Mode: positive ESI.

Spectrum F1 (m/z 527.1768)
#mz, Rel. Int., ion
169.1296, 50, 
181.0493, 999, C9H9O4+
182.0506, 41, 
184.0639, 41, 
185.0794, 211, C9H13O4+
186.0867, 47, 
199.0639, 112, 
211.0989, 58, 
325.0891, 128, C15H17O8+
343.1007, 193, C15H19O9+ (loss of C9H12O4)
344.1080, 56, 
525.2899, 44, 
Result: Tentatively COc1cc(C(=O)OCC2OC(Oc3cc(OC)c(OC)c(OC)c3)C(O)C(O)C2O)cc(OC)c1O or a related isomer (C24H30O13, [M+H]+). Likely class: Tannins. Confidence 0.52. Eluted at 3.3 min.
Candidates for C24H30O13 [M+H]+, with the chance of each: 0.12 COc1cc(C(=O)OCC2OC(Oc3cc(OC)c(OC)c(OC)c3)C(O)C(O)C2O)cc(OC)c1O; 0.04 COc1cc(OC)c(OC2OC(COC(=O)c3cc(OC)c(O)c(OC)c3)C(O)C(O)C2O)c(OC)c1 (in silico); 0.84 not listed

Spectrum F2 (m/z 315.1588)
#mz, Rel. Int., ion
107.0492, 148, C7H7O+
123.0437, 45, C7H7O2+ (loss of C12H16O2)
133.0632, 60, 
134.0649, 45, 
147.1164, 56, C11H15+ (loss of C8H8O4)
149.0599, 220, C9H9O2+ (loss of C10H14O2)
163.0508, 49, 
177.0932, 92, 
185.0928, 60, 
199.0725, 47, 
211.0750, 228, C14H11O2+ (loss of C5H12O2)
224.0763, 57, 
225.0954, 52, 
237.0961, 87, 
238.0951, 42, 
251.1073, 47, C17H15O2+ (loss of C2H8O2)
277.2246, 54, 
279.1383, 999, C19H19O2+ (loss of 2 H2O)
280.1436, 128, 
297.1489, 521, C19H21O3+ (loss of H2O)
297.2094, 49, 
298.1520, 250, 
Result: Ion C19H23O4+, likely [M+H]+ of C19H22O4; structure open. Confidence 0.84. Eluted at 3.3 min.

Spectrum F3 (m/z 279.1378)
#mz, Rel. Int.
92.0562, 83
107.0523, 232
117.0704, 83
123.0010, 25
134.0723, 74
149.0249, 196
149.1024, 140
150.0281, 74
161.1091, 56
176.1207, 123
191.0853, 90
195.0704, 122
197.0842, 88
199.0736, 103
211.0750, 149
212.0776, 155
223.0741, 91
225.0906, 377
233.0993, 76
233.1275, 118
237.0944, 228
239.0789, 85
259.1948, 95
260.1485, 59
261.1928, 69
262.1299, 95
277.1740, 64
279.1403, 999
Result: Losses from the precursor: C4H8 to 223.0741, C5H8 to 211.0750. Fragments with one fitting formula: 117.0704 C9H9+. Eluted at 3.3 min.

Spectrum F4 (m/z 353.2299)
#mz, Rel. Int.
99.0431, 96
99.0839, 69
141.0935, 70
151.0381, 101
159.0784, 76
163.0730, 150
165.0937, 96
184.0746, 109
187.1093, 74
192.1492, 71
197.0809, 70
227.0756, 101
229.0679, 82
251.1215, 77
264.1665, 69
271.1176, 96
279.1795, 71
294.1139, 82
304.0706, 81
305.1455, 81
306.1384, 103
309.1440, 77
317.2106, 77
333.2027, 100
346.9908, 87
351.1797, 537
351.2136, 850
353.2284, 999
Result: Best ion formula, uncertain: C20H33O5+. A better scan would help confirm this. Eluted at 3.3 min.

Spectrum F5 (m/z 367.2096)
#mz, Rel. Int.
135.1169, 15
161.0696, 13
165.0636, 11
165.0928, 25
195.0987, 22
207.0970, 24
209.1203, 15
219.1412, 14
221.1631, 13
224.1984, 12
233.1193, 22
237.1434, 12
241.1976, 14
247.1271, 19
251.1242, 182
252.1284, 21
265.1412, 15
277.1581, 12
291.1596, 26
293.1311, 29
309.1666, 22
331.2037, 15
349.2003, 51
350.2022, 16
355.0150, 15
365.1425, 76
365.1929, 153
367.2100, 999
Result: Best ion formula, uncertain: C18H32NaO6+. A better scan would help confirm this. Eluted at 3.3 min.

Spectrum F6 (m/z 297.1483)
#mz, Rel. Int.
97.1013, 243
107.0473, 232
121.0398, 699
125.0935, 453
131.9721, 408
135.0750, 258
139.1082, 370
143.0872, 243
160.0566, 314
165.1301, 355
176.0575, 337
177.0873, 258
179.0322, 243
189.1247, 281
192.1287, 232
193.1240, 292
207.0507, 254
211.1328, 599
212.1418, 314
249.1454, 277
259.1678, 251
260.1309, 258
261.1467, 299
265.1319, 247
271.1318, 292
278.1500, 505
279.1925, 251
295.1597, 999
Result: Composition C19H21O3+; not identified further. A better scan would help confirm this. Much of the strong signal is not assigned to this ion. Eluted at 3.3 min.

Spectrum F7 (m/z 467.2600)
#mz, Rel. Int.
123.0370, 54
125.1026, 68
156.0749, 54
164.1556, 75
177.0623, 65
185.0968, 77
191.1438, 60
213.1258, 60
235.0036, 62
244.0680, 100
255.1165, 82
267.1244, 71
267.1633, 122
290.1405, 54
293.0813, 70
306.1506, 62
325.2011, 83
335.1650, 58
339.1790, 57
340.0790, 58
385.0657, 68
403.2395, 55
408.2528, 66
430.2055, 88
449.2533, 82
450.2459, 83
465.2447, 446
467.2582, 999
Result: Unassigned. Eluted at 3.4 min.

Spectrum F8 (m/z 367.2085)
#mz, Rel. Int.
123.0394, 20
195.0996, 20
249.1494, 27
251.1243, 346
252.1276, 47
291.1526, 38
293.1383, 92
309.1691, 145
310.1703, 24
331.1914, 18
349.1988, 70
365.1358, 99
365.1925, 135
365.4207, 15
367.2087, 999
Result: Best ion formula, uncertain: C18H32NaO6+. Eluted at 3.4 min.

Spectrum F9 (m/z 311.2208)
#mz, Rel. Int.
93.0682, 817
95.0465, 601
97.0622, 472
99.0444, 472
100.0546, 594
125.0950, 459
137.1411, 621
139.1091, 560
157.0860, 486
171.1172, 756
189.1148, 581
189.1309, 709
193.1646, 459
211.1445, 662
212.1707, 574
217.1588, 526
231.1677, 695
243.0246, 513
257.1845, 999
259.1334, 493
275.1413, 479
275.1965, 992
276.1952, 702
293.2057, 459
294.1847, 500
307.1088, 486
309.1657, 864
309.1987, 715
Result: Best ion formula, uncertain: C18H31O4+. Much of the strong signal is not assigned to this ion. Eluted at 3.4 min.

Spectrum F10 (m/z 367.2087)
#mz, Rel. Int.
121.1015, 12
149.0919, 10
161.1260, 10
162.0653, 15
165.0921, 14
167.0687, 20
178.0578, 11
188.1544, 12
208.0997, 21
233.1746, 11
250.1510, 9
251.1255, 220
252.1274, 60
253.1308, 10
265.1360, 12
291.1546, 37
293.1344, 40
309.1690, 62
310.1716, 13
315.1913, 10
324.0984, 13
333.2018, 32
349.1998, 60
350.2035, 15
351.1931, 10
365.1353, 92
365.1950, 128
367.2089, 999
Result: Best ion formula, uncertain: C18H32NaO6+. Eluted at 3.4 min.

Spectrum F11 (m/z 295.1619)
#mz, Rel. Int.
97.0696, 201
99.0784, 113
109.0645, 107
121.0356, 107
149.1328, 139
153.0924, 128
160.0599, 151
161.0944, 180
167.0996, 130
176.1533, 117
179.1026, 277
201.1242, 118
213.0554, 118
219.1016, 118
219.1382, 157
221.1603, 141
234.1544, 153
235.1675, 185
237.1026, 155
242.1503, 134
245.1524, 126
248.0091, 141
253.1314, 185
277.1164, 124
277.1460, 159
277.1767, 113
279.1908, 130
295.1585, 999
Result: Losses from the precursor: C2H2O3 to 221.1603. Eluted at 3.4 min.

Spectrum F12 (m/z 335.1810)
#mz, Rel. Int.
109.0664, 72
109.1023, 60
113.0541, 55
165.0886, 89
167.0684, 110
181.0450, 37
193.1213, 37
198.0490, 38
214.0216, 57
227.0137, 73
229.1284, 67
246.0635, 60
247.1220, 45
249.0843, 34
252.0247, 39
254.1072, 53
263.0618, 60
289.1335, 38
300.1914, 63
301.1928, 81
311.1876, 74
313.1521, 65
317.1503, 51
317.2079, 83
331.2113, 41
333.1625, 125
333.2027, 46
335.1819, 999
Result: Losses from the precursor: H2S to 301.1928. Fragments with one fitting formula: 109.1023 C8H13+. Eluted at 3.4 min.

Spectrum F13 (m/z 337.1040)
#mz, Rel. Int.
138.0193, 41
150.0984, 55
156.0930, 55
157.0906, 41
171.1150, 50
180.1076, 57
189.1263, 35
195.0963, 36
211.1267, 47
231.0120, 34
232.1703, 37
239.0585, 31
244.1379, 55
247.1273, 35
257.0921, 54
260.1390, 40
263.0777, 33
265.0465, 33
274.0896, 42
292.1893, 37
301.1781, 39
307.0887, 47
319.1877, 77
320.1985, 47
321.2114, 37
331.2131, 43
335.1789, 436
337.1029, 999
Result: Best ion formula, uncertain: C18H18NaO5+. Another ion of the same compound would help confirm this. Eluted at 3.4 min.

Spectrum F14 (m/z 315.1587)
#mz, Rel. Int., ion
109.0682, 43, 
149.0553, 117, 
161.0947, 60, C11H13O+ (loss of C8H10O3)
165.0669, 45, 
211.0745, 372, C14H11O2+ (loss of C5H12O2)
212.0742, 76, 
213.0927, 54, 
223.0711, 40, 
225.0894, 289, C15H13O2+ (loss of C4H10O2)
237.0872, 134, 
238.1020, 54, 
241.0813, 90, 
251.1082, 40, C17H15O2+ (loss of C2H8O2)
253.1216, 63, C17H17O2+ (loss of C2H6O2)
279.1377, 999, C19H19O2+ (loss of 2 H2O)
280.1424, 266, 
297.1479, 552, C19H21O3+ (loss of H2O)
298.1499, 129, 
Result: Tentatively Oc1ccc2cc1Oc1ccc(cc1)CCC(O)CC(O)CC2 or a related isomer (C19H22O4, [M+H]+). Confidence 0.51. Eluted at 3.4 min.
Candidates for C19H22O4 [M+H]+, with the chance of each: 0.27 Oc1ccc2cc1Oc1ccc(cc1)CCC(O)CC(O)CC2; 0.04 Oc1ccc2cc1Oc1ccc(cc1)CCCCC(O)C(O)C2 (in silico); 0.04 Oc1ccc2cc1Oc1ccc(cc1)C(O)CCCC(O)CC2; 0.03 Oc1ccc2cc1Oc1ccc(cc1)C(O)CC(O)CCCC2; 0.62 not listed

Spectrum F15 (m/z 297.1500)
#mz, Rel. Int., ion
83.0874, 90, 
107.0535, 103, 
131.0480, 159, C9H7O+ (loss of C10H14O2)
143.0478, 190, C10H7O+ (loss of C9H14O2)
162.0997, 88, 
184.1176, 84, 
189.1473, 74, 
196.0826, 91, 
197.1569, 95, 
199.0756, 188, C13H11O2+ (loss of C6H10O)
211.0753, 752, C14H11O2+ (loss of C5H10O)
212.0776, 156, 
223.0714, 120, 
225.0932, 318, 
226.0858, 99, 
226.1045, 74, 
237.0881, 245, 
241.0863, 374, C15H13O3+ (loss of C4H8)
251.1034, 84, 
253.1209, 82, C17H17O2+ (loss of C2H4O)
255.0983, 139, 
255.2386, 88, 
257.2499, 97, 
258.2451, 84, 
279.1368, 999, C19H19O2+ (loss of H2O)
279.1930, 99, 
280.1406, 261, 
297.1479, 301, C19H21O3+ (precursor)
Result: Composition C19H21O3+; not identified further. A better scan would help confirm this. Confidence 0.96. Eluted at 3.4 min.

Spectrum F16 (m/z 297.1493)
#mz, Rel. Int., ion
79.0533, 78, C6H7+
93.0727, 194, 
95.0847, 126, C7H11+
123.0426, 79, C7H7O2+ (loss of C12H14O)
161.0982, 123, 
167.1471, 178, 
168.1003, 102, 
174.1360, 91, 
179.1174, 83, 
179.1401, 79, 
183.0805, 92, C13H11O+ (loss of C6H10O2)
193.1609, 130, 
199.0793, 181, 
207.1431, 79, 
211.0766, 713, C14H11O2+ (loss of C5H10O)
212.0769, 84, 
225.0870, 259, 
237.0912, 279, C16H13O2+ (loss of C3H8O)
238.1029, 104, 
241.0870, 241, C15H13O3+ (loss of C4H8)
253.1171, 118, 
257.2555, 80, 
266.2635, 86, 
279.1353, 999, C19H19O2+ (loss of H2O)
279.1981, 89, 
280.1413, 260, 
295.1491, 87, 
297.1512, 368, 
Result: Best ion formula, uncertain: C19H21O3+. Confidence 0.63. Eluted at 3.4 min.

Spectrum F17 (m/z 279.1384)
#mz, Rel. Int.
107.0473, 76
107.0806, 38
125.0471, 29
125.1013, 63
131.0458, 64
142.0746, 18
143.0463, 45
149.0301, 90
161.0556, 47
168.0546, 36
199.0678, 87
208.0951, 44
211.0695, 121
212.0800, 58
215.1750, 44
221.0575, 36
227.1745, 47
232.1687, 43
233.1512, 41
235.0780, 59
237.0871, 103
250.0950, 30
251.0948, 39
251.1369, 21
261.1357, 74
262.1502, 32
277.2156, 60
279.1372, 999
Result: Best ion formula, uncertain: C19H19O2+. A better scan would help confirm this. Eluted at 3.4 min.

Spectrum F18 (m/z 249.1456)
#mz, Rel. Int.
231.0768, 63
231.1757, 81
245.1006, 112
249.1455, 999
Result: Composition C13H22NaO3+; not identified further. A better scan would help confirm this. Eluted at 3.4 min.

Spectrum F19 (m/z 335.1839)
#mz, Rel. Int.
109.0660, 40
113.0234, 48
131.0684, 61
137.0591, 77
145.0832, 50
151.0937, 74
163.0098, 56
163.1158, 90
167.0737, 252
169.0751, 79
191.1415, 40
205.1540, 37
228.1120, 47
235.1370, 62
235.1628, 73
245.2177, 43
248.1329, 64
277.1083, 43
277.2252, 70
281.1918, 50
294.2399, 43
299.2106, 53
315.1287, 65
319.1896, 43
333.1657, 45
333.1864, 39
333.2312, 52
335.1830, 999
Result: Best ion formula, uncertain: C19H27O5+. Another ion of the same compound would help confirm this. Eluted at 3.4 min.

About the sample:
Source: Homo sapiens
Instrument: maXis
Preparation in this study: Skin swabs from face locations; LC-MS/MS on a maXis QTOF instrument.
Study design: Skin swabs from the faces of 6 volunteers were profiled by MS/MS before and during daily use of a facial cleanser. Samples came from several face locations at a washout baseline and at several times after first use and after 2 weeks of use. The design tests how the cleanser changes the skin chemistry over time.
Material: facial skin swab
Treatment: Colgate facial cleanser
Time: day 1, 8 hours after first use
Study: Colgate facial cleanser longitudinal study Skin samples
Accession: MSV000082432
